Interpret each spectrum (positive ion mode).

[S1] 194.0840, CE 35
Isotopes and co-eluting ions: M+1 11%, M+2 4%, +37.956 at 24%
194.0842 (1000) "C7H16NO3S+ precursor"
72.0813 (555) "C4H10N+ (loss of C3H6O3S)"
123.0110 (332) "C3H7O3S+ (loss of C4H9N)"
135.0439 (153)
147.0804 (79)
141.0212 (59)
71.0735 (37)
88.9182 (26)
Interpretation: Ion formula probably C7H16NO3S+. Estimated probability 0.77. Observed at 1133 s.

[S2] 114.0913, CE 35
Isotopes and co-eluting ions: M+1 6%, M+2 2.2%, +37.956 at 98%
70.0656 (1000) "C4H8N+ (loss of C2H4O)"
88.0758 (578) "C4H10NO+ (loss of C2H2)"
72.9064 (265)
105.9364 (247)
74.0607 (241) "C3H8NO+ (loss of C3H4)"
85.0309 (240)
Interpretation: C6H12NO+; most likely C6H11NO as [M+H]+. No structure assigned. Estimated probability 0.70. Observed at 1120 s.
Candidates for C6H11NO [M+H]+, with the chance of each: 0.15 2,4,5-trimethyl-2,5-dihydro-1,3-oxazole, CC1=NC(C)OC1C; 0.85 other

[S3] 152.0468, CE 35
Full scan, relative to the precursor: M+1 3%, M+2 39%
152.0470 (1000) "C6H11KNO+ precursor"
59.0736 (85)
58.0659 (75) "C3H8N+ (loss of C3H3KO)"
59.0499 (61) "C3H7O+ (loss of C3H4KN)"
134.9961 (53)
90.0032 (44)
Interpretation: Ion formula probably C6H11KNO+. Another ion of the same compound would help confirm this. Estimated probability 0.82. Observed at 1123 s.

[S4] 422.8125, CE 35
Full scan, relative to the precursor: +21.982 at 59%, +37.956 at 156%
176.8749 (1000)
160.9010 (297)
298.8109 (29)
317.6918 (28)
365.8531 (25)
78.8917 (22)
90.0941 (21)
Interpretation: Likely inorganic or metal-containing ion. Estimated probability 0.80. Observed at 1143 s.

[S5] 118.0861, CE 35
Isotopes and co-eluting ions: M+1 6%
74.0608 (1000) "C3H8NO+ (loss of C2H4O)"
91.2849 (699)
Interpretation: Ion formula C5H12NO2+; adduct and structure open. A better scan would help confirm this. Estimated probability 0.96. Observed at 1136 s.

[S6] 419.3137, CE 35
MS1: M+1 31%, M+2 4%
149.0230 (1000) "C8H5O3+"
71.0861 (511) "C5H11+"
85.1016 (377) "C6H13+"
57.0706 (219) "C4H9+"
189.9629 (89)
189.1991 (77)
282.7117 (74)
75.1078 (68)
Interpretation: C26H43O4+; most likely C26H42O4 as [M+H]+. No structure assigned. Class: Benzene and substituted derivatives. Estimated probability 0.97. Observed at 1130 s.
Candidates for C26H42O4 [M+H]+, with the chance of each: 0.30 Diisononyl phthalate, CC(C)CCCCCCOC(=O)c1ccccc1C(=O)OCCCCCCC(C)C; 0.05 Bis(3,5,5-trimethylhexyl) phthalate, CC(CCOC(=O)c1ccccc1C(=O)OCCC(C)CC(C)(C)C)CC(C)(C)C; 0.03 bis(2,4-dimethylheptyl) benzene-1,2-dicarboxylate, CCCC(C)CC(C)COC(=O)c1ccccc1C(=O)OCC(C)CC(C)CCC; 0.62 other

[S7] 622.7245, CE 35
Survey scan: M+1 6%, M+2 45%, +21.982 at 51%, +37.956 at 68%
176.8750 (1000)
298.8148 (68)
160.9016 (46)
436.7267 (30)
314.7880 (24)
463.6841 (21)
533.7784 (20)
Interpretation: Likely inorganic or metal-containing ion. Estimated probability 0.80. Observed at 1133 s.

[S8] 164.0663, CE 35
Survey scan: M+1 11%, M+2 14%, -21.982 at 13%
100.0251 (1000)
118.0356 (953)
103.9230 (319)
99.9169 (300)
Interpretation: Likely magnesium adduct ion: MgC6H10N3O+. A better scan would help confirm this. Estimated probability 0.85. Observed at 1123 s.

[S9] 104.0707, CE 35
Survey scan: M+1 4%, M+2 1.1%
86.0604 (1000) "C4H8NO+ (loss of H2O)"
104.0708 (832) "C4H10NO2+ precursor"
58.0658 (328) "C3H8N+ (loss of CH2O2)"
57.0341 (129) "C3H5O+ (loss of CH5NO)"
87.0446 (128) "C4H7O2+ (loss of NH3)"
Interpretation: [M+H]+ of C4H9NO2; best candidate, uncertain: 3-aminoisobutanoic acid, CC(CN)C(=O)O. Estimated probability 0.62. Observed at 1126 s.
Candidates for C4H9NO2 [M+H]+, with the chance of each: 0.62 3-aminoisobutanoic acid, CC(CN)C(=O)O; 0.38 other

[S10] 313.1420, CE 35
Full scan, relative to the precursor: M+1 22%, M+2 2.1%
91.0546 (1000) "C7H7+"
149.0230 (484) "C8H5O3+ (loss of C11H16O)"
144.9276 (35)
109.9062 (21)
91.0318 (21)
193.1345 (20)
165.0083 (20)
Interpretation: [M+H]+ of C19H20O4; probably Benzyl butyl phthalate, CCCCOC(=O)c1ccccc1C(=O)OCc1ccccc1 or a near isomer. Class: Benzene and substituted derivatives. Estimated probability 0.86. Observed at 1130 s.
Candidates for C19H20O4 [M+H]+, with the chance of each: 0.86 Benzyl butyl phthalate, CCCCOC(=O)c1ccccc1C(=O)OCc1ccccc1; 0.14 other

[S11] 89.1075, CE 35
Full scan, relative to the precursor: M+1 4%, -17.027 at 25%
72.0813 (1000) "C4H10N+ (loss of NH3)"
Interpretation: Likely Putrescine, NCCCCN (C4H12N2, [M+H]+). Class: Organonitrogen compounds. A better scan would help confirm this. Estimated probability 0.83. Observed at 1116 s.
Candidates for C4H12N2 [M+H]+, with the chance of each: 0.83 Putrescine, NCCCCN; 0.17 other

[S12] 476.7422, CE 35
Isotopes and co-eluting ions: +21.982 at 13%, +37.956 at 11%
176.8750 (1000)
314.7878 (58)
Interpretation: Likely inorganic or metal-containing ion. Estimated probability 0.65. Observed at 1147 s.

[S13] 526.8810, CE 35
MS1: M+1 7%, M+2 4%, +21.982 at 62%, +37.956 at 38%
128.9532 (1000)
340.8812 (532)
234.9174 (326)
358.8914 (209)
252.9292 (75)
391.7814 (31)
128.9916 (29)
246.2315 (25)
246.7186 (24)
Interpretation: Likely inorganic or metal-containing ion. Estimated probability 0.80. Observed at 1113 s.

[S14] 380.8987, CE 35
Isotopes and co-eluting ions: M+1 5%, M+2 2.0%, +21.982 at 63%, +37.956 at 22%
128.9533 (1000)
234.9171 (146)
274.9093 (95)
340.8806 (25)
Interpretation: Likely inorganic or metal-containing ion. Estimated probability 0.80. Observed at 1113 s.

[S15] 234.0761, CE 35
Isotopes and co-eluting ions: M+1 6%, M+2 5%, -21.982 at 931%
144.9927 (1000) "C3H6NaO3S+ (loss of C4H11NO)"
234.0759 (375) "C7H17NNaO4S+ precursor"
112.0733 (149) "C4H11NNaO+ (loss of C3H6O3S)"
173.0815 (84)
217.1071 (75)
163.0037 (58) "C3H8NaO4S+ (loss of C4H9N)"
155.0703 (54)
144.9462 (25)
225.7556 (21)
199.0981 (20)
Interpretation: [M+Na]+ of C7H17NO4S; best candidate, uncertain: C[N+](C)(CCO)CCCS(=O)(=O)[O-]. Class: Organic sulfonic acids and derivatives. Estimated probability 0.58. Observed at 1116 s.
Candidates for C7H17NO4S [M+Na]+, with the chance of each: 0.58 C[N+](C)(CCO)CCCS(=O)(=O)[O-]; 0.42 other

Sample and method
Organism or sample type: Mus musculus
Instrument: Thermo Q Exactive Orbitrap
Sample: material: fetal brain; time: embryonic day 18; health: normal pregnancy (euglycemic); treatment: 13C-glucose infusion of dam for 3 hours; genotype: wild type dam
Study: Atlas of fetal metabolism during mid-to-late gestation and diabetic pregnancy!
